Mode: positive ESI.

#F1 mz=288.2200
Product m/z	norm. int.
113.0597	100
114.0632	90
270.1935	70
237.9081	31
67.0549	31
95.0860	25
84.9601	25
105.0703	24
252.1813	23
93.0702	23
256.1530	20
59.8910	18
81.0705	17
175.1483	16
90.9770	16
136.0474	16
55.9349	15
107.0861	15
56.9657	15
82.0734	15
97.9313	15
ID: Fragments with one fitting formula: 95.0860 C7H11+, 81.0705 C6H9+, 67.0549 C5H7+. Retention 4.4 min.

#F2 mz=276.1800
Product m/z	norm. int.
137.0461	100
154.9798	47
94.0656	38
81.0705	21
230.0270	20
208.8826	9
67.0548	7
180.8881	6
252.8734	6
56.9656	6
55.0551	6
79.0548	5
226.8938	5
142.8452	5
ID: Fragments with one fitting formula: 94.0656 C6H8N+, 81.0705 C6H9+, 67.0548 C5H7+, 55.0551 C4H7+. Retention 4.4 min.

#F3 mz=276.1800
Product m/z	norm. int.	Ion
137.0459	100	C4H9O5+
154.9799	22
208.8833	11
81.0706	10	C6H9+
94.0656	10	C6H8N+
110.0718	8
58.9612	8
254.9102	7
252.8718	7
55.0551	7	C4H7+
91.0544	7	C7H7+
71.0864	6	C5H11+
121.1009	6	C9H13+
67.0547	6	C5H7+
56.9655	6
125.0900	6
107.0496	5	C7H7O+
88.9936	5
57.0708	5	C4H9+
ID: Tentative composition C13H26NO5+. This spectrum alone may not be enough to confirm it. Estimated probability 0.52. Retention 4.5 min.

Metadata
Organism: Papio
Instrument: Q Exactive
Study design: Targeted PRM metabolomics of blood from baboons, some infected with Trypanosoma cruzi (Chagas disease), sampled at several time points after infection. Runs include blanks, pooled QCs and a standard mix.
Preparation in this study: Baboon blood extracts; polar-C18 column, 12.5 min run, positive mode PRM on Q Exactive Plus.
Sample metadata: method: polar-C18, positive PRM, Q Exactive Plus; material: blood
Title: Massive UTEP BB Pos PRM 04192019
